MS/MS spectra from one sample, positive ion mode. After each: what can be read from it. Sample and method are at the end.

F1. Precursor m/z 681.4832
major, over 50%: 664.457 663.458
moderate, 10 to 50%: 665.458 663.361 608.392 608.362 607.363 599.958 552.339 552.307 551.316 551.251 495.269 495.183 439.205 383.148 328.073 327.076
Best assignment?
Best ion formula, uncertain: C42H67NO4P+. The selected precursor is its M+1 isotope peak. Confidence 0.72. Eluted at 9.1 min.

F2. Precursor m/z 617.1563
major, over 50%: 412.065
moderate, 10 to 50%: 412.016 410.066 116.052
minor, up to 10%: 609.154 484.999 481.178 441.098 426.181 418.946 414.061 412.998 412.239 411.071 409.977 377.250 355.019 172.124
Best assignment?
Unassigned. Eluted at 4.5 min.

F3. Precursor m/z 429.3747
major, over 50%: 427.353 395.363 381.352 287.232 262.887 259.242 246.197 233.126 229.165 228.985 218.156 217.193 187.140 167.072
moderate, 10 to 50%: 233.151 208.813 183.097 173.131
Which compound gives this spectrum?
No annotation. Eluted at 6.1 min.

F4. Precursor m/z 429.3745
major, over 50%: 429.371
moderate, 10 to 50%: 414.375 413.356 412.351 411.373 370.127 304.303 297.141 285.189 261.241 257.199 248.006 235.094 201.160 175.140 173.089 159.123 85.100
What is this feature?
Neutral losses: NH3 to 412.351. Fragments with one fitting formula: 85.100 C6H13+. Eluted at 5.2 min.

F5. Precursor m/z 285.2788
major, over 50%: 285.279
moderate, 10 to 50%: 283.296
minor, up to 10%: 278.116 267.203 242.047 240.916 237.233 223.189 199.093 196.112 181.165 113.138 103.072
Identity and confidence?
Best ion formula, uncertain: C18H37O2+. A better scan would help confirm this. Eluted at 5.9 min.

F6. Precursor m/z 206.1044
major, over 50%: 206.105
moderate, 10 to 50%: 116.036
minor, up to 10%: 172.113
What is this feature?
Best ion formula, uncertain: C9H20NS2+. A better scan would help confirm this. Eluted at 5.1 min.

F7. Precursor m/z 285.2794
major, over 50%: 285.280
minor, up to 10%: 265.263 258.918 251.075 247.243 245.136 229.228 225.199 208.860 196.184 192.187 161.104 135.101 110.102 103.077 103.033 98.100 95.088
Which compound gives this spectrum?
Best ion formula, uncertain: C18H37O2+. A better scan would help confirm this. Eluted at 4.8 min.

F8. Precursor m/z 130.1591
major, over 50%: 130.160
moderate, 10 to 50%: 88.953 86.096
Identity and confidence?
Best ion formula, uncertain: C8H20N+. Likely class: Organonitrogen compounds. Confidence 0.80. Eluted at 4.3 min.
Peaks:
- 86.096 = C5H12N+
- 130.160 = C8H20N+ precursor

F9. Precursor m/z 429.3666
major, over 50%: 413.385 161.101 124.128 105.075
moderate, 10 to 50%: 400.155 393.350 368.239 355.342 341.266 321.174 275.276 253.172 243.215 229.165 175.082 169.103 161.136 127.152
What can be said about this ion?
Neutral losses: 2 H2O to 393.350. Eluted at 6.5 min.

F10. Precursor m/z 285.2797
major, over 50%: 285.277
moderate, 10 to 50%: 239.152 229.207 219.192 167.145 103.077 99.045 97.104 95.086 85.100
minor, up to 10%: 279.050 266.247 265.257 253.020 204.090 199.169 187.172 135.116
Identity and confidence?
Fragments with one fitting formula: 103.077 C5H11O2+, 85.100 C6H13+. Eluted at 5.3 min.

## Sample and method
Instrument: maXis
Sample metadata: run type: blank
Dataset: Staphylococcus healthy skin isolates
Repository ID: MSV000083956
